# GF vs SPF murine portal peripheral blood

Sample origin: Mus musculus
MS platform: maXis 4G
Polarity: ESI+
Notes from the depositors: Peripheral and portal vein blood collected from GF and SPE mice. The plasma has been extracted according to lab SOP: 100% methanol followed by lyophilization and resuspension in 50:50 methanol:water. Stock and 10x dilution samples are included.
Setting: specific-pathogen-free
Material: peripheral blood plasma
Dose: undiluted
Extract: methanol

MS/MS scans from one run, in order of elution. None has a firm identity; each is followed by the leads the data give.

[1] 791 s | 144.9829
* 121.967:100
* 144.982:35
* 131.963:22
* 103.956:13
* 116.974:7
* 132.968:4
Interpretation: Reads as inorganic or metal-containing ion. Confidence 0.80.

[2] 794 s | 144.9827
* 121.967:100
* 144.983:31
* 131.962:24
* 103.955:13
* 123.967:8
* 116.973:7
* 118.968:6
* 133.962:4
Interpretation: Reads as inorganic or metal-containing ion. Confidence 0.80.

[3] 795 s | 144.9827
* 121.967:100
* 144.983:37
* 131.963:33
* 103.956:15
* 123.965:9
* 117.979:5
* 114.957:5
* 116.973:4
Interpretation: Reads as inorganic or metal-containing ion. Confidence 0.80.

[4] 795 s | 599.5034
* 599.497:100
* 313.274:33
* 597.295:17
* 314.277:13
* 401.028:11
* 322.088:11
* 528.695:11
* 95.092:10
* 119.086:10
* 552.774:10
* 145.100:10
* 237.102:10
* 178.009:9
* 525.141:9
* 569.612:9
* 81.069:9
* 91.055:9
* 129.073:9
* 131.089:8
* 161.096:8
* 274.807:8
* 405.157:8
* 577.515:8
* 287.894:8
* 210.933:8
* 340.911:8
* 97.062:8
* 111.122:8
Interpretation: Small ions: 119.086 C9H11+, 91.055 C7H7+. No confident formula. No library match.

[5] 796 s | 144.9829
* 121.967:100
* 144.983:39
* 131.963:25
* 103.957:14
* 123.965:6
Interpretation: Reads as inorganic or metal-containing ion. Confidence 0.80.

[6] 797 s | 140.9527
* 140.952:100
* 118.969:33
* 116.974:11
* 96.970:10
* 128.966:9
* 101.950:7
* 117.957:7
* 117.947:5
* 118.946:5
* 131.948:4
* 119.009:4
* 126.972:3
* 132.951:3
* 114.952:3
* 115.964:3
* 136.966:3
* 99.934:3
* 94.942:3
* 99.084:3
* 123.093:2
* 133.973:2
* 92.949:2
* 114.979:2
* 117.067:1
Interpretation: Reads as inorganic or metal-containing ion. Confidence 0.65.

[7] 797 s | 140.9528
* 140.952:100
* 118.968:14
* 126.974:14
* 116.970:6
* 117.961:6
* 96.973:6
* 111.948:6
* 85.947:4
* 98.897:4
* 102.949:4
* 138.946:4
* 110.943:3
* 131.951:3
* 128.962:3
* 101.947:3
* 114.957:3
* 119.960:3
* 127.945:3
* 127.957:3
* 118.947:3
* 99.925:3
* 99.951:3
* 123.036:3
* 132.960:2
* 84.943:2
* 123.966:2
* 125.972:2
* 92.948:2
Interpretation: Reads as inorganic or metal-containing ion. Confidence 0.65.

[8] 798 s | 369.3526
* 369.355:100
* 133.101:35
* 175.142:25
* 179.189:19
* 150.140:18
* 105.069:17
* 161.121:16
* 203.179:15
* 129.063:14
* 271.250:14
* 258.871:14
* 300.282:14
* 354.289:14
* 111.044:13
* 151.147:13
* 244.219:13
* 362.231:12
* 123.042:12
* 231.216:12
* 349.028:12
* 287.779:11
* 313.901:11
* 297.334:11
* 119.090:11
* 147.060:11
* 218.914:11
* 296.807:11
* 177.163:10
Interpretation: Best ion formula, uncertain: C27H45+. This scan alone may not settle the call. Much of the strong signal is not assigned to this ion.

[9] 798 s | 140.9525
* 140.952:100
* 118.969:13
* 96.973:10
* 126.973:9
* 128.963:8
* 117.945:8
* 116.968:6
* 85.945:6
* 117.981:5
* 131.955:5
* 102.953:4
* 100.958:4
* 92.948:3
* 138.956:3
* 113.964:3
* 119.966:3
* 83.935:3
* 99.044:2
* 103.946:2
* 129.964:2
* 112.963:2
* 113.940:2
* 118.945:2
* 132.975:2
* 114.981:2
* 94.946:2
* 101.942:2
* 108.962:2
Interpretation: Reads as inorganic or metal-containing ion. Confidence 0.65.

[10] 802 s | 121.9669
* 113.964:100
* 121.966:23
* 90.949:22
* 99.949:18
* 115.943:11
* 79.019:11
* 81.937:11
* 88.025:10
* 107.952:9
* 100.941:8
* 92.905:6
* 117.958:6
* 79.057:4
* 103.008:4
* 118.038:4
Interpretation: Reads as inorganic or metal-containing ion. Confidence 0.80.

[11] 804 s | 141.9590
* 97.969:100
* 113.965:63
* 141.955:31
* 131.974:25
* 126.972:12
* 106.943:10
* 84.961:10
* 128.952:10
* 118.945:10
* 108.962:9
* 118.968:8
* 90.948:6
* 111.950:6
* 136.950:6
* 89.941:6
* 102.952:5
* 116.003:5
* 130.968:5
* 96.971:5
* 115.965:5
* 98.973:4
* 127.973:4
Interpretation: Reads as inorganic or metal-containing ion. Confidence 0.80.

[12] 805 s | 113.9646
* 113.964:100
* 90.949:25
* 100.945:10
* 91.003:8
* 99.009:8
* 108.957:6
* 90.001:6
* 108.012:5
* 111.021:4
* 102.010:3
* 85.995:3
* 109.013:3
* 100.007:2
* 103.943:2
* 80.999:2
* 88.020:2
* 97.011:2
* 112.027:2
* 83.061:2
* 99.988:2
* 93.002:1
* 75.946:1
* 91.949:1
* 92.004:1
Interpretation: Reads as inorganic or metal-containing ion. This scan alone may not settle the call. Confidence 0.78.

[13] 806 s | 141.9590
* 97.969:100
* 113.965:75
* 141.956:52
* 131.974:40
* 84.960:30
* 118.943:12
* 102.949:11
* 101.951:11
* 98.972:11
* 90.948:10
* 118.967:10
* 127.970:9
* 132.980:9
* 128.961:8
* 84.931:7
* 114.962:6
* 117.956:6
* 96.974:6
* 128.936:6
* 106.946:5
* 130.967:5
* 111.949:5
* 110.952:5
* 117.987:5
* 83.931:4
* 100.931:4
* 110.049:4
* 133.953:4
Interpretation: Reads as inorganic or metal-containing ion. Confidence 0.80.

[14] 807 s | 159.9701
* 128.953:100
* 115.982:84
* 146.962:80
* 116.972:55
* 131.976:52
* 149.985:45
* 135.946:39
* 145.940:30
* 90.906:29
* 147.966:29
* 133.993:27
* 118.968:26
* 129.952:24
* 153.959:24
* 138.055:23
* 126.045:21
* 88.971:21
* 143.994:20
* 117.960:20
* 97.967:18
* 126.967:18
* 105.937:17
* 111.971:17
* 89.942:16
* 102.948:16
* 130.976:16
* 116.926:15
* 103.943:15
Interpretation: Reads as inorganic or metal-containing ion. Confidence 0.65.

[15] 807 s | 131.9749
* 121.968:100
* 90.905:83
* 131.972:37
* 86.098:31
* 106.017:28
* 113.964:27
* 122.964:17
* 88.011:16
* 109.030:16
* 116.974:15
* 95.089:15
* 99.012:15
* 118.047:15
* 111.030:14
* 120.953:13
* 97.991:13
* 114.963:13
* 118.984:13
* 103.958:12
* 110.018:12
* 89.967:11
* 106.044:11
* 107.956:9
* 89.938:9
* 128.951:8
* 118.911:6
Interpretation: Reads as inorganic or metal-containing ion. This scan alone may not settle the call. Confidence 0.78.

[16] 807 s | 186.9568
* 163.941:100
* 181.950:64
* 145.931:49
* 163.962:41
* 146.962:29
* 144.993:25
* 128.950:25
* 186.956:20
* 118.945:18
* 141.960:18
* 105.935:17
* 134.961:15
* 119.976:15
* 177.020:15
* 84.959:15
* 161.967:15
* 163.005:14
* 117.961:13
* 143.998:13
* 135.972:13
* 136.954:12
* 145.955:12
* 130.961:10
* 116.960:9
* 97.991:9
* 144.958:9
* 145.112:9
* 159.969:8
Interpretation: Reads as inorganic or metal-containing ion. Confidence 0.65.

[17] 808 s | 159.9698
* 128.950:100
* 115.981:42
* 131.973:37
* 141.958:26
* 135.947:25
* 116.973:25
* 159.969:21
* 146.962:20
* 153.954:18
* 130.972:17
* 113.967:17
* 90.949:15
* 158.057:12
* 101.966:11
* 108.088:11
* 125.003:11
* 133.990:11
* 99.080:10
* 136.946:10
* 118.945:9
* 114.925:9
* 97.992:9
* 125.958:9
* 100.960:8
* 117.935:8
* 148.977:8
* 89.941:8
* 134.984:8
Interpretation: Reads as inorganic or metal-containing ion. Confidence 0.80.

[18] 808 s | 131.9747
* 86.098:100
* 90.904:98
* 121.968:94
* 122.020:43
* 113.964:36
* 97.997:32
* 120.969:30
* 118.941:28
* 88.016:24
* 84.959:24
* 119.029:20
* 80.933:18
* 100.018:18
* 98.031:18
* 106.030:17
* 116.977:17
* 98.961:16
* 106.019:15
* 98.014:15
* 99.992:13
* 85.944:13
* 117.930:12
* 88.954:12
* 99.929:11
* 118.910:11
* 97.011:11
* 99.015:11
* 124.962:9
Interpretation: Reads as inorganic or metal-containing ion. This scan alone may not settle the call. Confidence 0.78.

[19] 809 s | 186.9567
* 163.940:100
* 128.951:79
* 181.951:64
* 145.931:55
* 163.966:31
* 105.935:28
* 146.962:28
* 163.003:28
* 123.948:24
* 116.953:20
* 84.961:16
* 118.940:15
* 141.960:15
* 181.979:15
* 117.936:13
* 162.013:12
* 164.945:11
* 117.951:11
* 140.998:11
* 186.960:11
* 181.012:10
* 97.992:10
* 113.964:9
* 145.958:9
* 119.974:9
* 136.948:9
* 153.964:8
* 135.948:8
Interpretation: Reads as inorganic or metal-containing ion. Confidence 0.80.
